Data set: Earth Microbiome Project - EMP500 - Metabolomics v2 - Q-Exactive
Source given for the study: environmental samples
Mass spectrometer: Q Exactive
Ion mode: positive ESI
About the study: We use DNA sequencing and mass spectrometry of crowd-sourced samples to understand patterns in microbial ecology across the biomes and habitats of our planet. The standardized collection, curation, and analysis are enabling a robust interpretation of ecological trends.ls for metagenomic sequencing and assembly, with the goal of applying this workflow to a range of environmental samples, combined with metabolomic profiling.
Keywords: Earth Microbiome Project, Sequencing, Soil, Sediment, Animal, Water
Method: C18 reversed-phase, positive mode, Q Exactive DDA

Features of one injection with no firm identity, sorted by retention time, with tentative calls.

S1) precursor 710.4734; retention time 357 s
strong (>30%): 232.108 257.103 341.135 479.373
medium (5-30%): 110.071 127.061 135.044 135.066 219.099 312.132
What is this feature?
Low-mass fragments fit 135.066 C6H7N4+, 110.071 C5H8N3+.

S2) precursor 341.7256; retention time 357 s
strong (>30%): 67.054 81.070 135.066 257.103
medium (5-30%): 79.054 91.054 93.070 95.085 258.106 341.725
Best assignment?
Low-mass fragments fit 135.066 C6H7N4+, 95.085 C7H11+, 93.070 C7H9+, 91.054 C7H7+, 81.070 C6H9+, 79.054 C6H7+, 67.054 C5H7+.

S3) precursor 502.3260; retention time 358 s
strong (>30%): 104.107 [C5H14NO+] 443.253 [C21H41NaO6P+ loss of C3H9N]
medium (5-30%): 86.096 [C5H12N+] 146.982 [C2H5NaO4P+] 502.326 [C24H50NNaO6P+ (precursor)]
weak (<5%): 60.081 71.073
What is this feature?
Ion C24H50NNaO6P+, likely [M+Na]+ of C24H50NO6P; structure open. Likely class: Glycerophospholipids.

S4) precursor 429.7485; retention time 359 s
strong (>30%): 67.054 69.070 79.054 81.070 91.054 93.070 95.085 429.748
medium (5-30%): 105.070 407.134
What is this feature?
Low-mass fragments fit 105.070 C8H9+, 95.085 C7H11+, 93.070 C7H9+, 91.054 C7H7+, 81.070 C6H9+, 79.054 C6H7+, 69.070 C5H9+, 67.054 C5H7+.

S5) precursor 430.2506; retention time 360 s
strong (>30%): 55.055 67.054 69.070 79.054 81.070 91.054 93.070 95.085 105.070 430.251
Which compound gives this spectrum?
Low-mass fragments fit 105.070 C8H9+, 95.085 C7H11+, 93.070 C7H9+, 91.054 C7H7+, 81.070 C6H9+, 79.054 C6H7+, 69.070 C5H9+, 67.054 C5H7+. Candidate ion formulas, none certain: C26H37ClNO2+ (score 0.35, explains 84%).

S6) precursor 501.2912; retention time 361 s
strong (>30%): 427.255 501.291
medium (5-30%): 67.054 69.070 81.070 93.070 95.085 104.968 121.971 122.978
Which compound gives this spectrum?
Low-mass fragments fit 95.085 C7H11+, 93.070 C7H9+, 81.070 C6H9+, 69.070 C5H9+, 67.054 C5H7+.

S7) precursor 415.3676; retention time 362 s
strong (>30%): 415.368 [C27H47N2O+ (precursor)]
medium (5-30%): 67.054 [C5H7+] 79.054 [C6H7+] 81.070 [C6H9+] 91.054 [C7H7+] 93.070 [C7H9+] 95.085 [C7H11+] 105.070 [C8H9+] 119.085 [C9H11+] 131.085 [C10H11+]
Which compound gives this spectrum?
Tentative composition C27H47N2O+. Another ion of the same compound would help confirm this.

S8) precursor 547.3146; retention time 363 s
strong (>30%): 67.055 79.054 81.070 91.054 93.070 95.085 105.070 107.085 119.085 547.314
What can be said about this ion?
Low-mass fragments fit 119.085 C9H11+, 107.085 C8H11+, 105.070 C8H9+, 95.085 C7H11+, 93.070 C7H9+, 91.054 C7H7+, 81.070 C6H9+, 79.054 C6H7+, 67.055 C5H7+.

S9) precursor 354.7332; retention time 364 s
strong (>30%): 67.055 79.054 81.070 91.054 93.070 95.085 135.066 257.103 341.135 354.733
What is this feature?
Low-mass fragments fit 135.066 C6H7N4+, 95.085 C7H11+, 93.070 C7H9+, 91.054 C7H7+, 81.070 C6H9+, 79.054 C6H7+, 67.055 C5H7+.

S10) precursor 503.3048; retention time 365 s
strong (>30%): 429.270 [C19H41O10+ loss of C3H6O2] 503.307 [C22H47O12+ (precursor)]
medium (5-30%): 67.054 [C5H7+] 69.070 [C5H9+] 81.070 [C6H9+] 95.085 [C7H11+] 104.107 104.968 121.970 122.978
Identity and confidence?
Tentative composition C22H47O12+. The call may need more than this one scan.
Structure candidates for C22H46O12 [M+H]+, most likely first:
undecaethylene glycol, OCCOCCOCCOCCOCCOCCOCCOCCOCCOCCOCCO: 0.21
something else: 0.79

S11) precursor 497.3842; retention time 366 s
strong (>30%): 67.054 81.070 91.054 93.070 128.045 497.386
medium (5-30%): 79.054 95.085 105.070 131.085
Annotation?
Low-mass fragments fit 131.085 C10H11+, 105.070 C8H9+, 95.085 C7H11+, 93.070 C7H9+, 91.054 C7H7+, 81.070 C6H9+, 79.054 C6H7+, 67.054 C5H7+.

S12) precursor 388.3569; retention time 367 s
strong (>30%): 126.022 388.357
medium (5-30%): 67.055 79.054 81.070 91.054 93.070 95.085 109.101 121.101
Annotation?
Tentative composition C26H46NO+. Another ion of the same compound would help confirm this.

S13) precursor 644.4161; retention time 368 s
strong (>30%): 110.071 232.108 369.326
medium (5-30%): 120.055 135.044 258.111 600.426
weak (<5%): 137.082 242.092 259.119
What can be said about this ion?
Neutral losses: CO2 to 600.426. Low-mass fragments fit 120.055 C6H6N3+, 110.071 C5H8N3+. Candidate ion formulas, none certain: C38H54N5O4+ (score 0.20, explains 98%).

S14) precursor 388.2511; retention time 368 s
strong (>30%): 126.022 [C2H8NO3S+]
medium (5-30%): 67.054 [C5H7+] 81.070 [C6H9+] 95.085 [C7H11+] 109.101 [C8H13+] 263.236 [C18H31O+] 388.251 [C20H38NO4S+ (precursor)]
weak (<5%): 93.070 121.101 245.226
What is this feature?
Likely the lipid FA 18:2 amide of taurine (C20H37NO4S, [M+H]+).

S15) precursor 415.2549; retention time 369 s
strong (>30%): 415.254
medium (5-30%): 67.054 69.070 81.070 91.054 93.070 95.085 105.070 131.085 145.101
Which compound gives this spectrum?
Candidate ion formulas, none certain: C19H35N4O6+ (score 0.51, explains 92%). If right, neutral C19H34N4O6, [M+H]+. Assuming C19H35N4O6+: fragment formulas: 145.101 C11H13+, 131.085 C10H11+, 105.070 C8H9+, 95.085 C7H11+, 93.070 C7H9+, 91.054 C7H7+, 81.070 C6H9+, 69.070 C5H9+, 67.054 C5H7+.
